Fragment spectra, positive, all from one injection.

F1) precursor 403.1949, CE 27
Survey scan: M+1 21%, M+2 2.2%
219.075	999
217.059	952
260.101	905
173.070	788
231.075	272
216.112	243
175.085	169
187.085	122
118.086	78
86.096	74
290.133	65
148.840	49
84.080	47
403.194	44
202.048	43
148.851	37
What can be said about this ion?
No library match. No confident formula. Low-mass fragments fit 118.086 C5H12NO2+, 86.096 C5H12N+. It comes off at 0.6 min.

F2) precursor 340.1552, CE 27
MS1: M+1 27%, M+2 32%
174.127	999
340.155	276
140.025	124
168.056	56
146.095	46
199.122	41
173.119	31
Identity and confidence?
Best ion formula, uncertain: C20H23ClN3+. This scan alone may not settle the call. It comes off at 0.9 min.
Chance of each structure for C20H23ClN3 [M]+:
CC[N+]1=C(C=NN(C)c2ccc(Cl)cc2)C(C)(C)c2ccccc21 20%
something else 80%

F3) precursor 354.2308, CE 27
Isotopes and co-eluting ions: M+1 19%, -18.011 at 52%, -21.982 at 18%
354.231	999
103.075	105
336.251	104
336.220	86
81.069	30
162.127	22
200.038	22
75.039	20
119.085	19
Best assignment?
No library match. No confident formula. Precursor loses H2O to 336.220. Low-mass fragments fit 162.127 C11H16N+, 119.085 C9H11+, 81.069 C6H9+. It comes off at 1.1 min.

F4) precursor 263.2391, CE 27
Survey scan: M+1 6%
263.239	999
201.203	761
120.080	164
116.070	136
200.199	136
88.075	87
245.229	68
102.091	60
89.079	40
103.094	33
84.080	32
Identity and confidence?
Best ion formula, uncertain: C14H32NO3+. What was isolated is the M+1 isotope of that ion. It comes off at 0.7 min.

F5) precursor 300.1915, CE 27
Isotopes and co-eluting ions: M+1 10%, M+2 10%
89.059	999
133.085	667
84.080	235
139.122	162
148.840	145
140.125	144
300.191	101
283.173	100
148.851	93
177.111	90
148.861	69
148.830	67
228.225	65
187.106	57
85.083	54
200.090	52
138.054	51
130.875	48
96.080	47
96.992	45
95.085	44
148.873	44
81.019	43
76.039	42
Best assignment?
Best ion formula, uncertain: C14H26N3O4+. This scan alone may not settle the call. It comes off at 0.8 min.

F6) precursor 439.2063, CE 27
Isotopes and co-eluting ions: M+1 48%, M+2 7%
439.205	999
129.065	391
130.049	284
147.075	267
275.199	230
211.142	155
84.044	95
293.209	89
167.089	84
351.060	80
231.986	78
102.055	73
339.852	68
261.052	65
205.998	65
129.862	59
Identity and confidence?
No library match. No confident formula. Low-mass fragments fit 130.049 C5H8NO3+, 102.055 C4H8NO2+, 84.044 C4H6NO+. It comes off at 0.8 min.

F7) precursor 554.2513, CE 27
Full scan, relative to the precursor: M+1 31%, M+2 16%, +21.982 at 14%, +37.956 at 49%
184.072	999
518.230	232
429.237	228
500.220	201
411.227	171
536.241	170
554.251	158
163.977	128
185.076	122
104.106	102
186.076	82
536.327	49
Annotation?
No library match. Formula candidates: C26H40N3O8S+ (score 0.14, explains 92%). Precursor loses H2O to 536.241, 2 H2O to 518.230, 3 H2O to 500.220. Low-mass fragments fit 104.106 C5H14NO+. It comes off at 0.8 min.

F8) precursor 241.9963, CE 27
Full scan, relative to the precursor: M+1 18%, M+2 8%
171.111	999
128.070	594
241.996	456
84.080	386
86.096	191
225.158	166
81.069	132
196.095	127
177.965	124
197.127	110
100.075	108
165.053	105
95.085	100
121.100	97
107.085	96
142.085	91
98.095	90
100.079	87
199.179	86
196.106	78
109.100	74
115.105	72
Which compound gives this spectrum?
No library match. No confident formula. It comes off at 0.7 min.

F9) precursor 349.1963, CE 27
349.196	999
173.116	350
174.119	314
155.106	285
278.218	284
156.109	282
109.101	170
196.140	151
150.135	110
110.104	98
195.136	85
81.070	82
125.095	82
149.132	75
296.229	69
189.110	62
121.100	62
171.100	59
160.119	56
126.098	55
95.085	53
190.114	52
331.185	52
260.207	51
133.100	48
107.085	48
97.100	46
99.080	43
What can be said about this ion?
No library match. No confident formula. Low-mass fragments fit 149.132 C11H17+, 121.100 C9H13+, 109.101 C8H13+, 95.085 C7H11+, 81.070 C6H9+. The spectrum may be mixed. It comes off at 0.9 min.

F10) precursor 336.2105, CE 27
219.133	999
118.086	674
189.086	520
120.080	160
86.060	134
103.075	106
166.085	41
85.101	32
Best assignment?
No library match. Formula candidates: C14H30N3O6+ (score 0.13, explains 92%). Low-mass fragments fit 120.080 C8H10N+, 118.086 C5H12NO2+, 86.060 C4H8NO+. The spectrum may be mixed. It comes off at 0.7 min.

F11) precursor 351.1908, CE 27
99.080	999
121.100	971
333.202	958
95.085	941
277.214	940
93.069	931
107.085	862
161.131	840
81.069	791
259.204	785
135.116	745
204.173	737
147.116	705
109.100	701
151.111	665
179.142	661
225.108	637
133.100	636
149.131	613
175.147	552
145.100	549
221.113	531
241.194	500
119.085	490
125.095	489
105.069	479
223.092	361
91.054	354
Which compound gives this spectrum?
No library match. No confident formula. Low-mass fragments fit 135.116 C10H15+, 107.085 C8H11+, 95.085 C7H11+, 93.069 C7H9+, 81.069 C6H9+. The spectrum may be mixed. It comes off at 1.0 min.

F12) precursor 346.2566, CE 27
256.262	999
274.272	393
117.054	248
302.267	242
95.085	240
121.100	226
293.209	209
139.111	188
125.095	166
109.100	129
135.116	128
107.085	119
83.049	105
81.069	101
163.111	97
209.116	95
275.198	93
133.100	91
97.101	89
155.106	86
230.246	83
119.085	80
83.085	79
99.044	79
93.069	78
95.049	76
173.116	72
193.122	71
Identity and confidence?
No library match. Formula candidates: C18H36NO5+ (score 0.38, explains 96%). Precursor loses CO2 to 302.267. Low-mass fragments fit 135.116 C10H15+, 121.100 C9H13+, 117.054 C5H9O3+, 109.100 C8H13+, 95.085 C7H11+. It comes off at 1.1 min.

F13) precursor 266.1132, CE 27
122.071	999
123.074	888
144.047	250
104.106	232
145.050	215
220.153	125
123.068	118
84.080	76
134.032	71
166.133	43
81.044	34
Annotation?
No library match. No confident formula. Low-mass fragments fit 104.106 C5H14NO+, 84.080 C5H10N+. The spectrum may be mixed. It comes off at 0.7 min.

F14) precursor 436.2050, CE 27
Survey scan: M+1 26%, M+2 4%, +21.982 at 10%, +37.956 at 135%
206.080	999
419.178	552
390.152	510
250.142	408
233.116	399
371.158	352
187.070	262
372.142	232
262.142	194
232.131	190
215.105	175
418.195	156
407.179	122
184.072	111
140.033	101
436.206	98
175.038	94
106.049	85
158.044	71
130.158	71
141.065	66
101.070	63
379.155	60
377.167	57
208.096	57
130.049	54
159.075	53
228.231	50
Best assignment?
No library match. Formula candidates: C21H30N3O7+ (score 0.54, explains 100%). Top candidate: [M+H]+ of C21H29N3O7. Precursor loses NH3 to 419.178, H2O to 418.195. Low-mass fragments fit 140.033 C6H6NO3+, 130.158 C8H20N+, 130.049 C5H8NO3+, 106.049 C3H8NO3+, 101.070 C4H9N2O+. It comes off at 0.8 min.

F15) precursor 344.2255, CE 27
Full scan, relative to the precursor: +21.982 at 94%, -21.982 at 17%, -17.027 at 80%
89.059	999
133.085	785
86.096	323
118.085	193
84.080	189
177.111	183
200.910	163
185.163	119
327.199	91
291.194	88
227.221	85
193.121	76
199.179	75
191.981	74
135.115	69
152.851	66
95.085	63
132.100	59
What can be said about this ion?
Best ion formula, uncertain: C14H34NO8+. It comes off at 0.7 min.

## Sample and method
Organism or sample type: Helicoverpa armigera
Mass spectrometer: Thermo Fusion Tribrid Orbitrap
Treatment: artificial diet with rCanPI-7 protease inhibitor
Time: early response (0.5-6 h)
Medium: artificial diet
Method: positive mode
Material: whole larvae
Run details: sample source: Early
Data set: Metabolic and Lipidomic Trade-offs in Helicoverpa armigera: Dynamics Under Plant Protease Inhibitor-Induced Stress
